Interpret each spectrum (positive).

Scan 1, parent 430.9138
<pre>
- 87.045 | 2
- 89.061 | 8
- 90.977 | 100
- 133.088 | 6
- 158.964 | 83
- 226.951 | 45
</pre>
Probably not a sample metabolite as such: salt cluster ion, C6H6O12Na7+. Observed at 456 s.

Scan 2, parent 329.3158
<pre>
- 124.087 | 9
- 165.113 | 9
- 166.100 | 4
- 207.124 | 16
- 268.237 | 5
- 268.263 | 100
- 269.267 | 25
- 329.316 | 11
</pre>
C19H41N2O2+; most likely C19H40N2O2 as [M+H]+. No structure assigned. Observed at 458 s.
Ranked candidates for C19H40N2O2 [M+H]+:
- N,N-dimethyl-3-(tetradecanoylamino)propan-1-amine oxide, CCCCCCCCCCCCCC(=O)NCCC[N+](C)(C)[O-]: 0.41
- other: 0.59
Peaks:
- m/z 268.263 C17H34NO+ loss of C2H7NO
- m/z 329.316 precursor

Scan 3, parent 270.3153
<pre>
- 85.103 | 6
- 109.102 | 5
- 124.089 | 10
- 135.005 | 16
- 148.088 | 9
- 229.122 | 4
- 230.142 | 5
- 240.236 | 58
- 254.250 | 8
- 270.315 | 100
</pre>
Ion formula probably C18H40N+. A better scan would help confirm this. Observed at 458 s.

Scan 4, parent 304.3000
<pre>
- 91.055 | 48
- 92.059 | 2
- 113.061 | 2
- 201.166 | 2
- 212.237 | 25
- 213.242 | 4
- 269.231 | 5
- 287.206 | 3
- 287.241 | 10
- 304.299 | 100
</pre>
Ion formula C21H38N+; adduct and structure open. A better scan would help confirm this. Observed at 456 s.
Peaks:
- m/z 91.055 C7H7+
- m/z 212.237 C14H30N+ loss of C7H8
- m/z 304.299 precursor

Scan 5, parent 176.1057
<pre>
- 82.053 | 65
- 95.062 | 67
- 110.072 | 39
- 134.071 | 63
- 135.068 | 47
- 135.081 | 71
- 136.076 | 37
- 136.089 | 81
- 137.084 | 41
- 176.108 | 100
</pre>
Low-mass fragments fit 136.076 C8H10NO+, 134.071 C7H8N3+. Observed at 457 s.

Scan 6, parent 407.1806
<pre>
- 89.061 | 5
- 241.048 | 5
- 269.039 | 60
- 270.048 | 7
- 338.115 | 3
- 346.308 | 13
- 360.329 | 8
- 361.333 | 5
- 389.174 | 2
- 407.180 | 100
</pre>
Tentative formulas, best first: C20H27N2O7+ 0.32. Observed at 458 s.

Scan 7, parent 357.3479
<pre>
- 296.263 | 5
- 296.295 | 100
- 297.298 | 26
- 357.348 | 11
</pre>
Tentative formulas, best first: C21H45N2O2+ 0.29. Observed at 459 s.

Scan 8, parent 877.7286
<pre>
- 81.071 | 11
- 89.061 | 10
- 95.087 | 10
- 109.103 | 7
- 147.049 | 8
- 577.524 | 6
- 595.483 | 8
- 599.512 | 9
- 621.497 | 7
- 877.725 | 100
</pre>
Ion formula C55H98NaO6+; adduct and structure open. A better scan would help confirm this. Observed at 457 s.

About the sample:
Listed for the study as a whole: Homo sapiens, environmental samples
Instrument: Orbitrap (Q-Exactive)
Preparation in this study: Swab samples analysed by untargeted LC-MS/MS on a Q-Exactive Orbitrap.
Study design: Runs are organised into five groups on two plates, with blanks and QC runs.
Sample: material: swab
MassIVE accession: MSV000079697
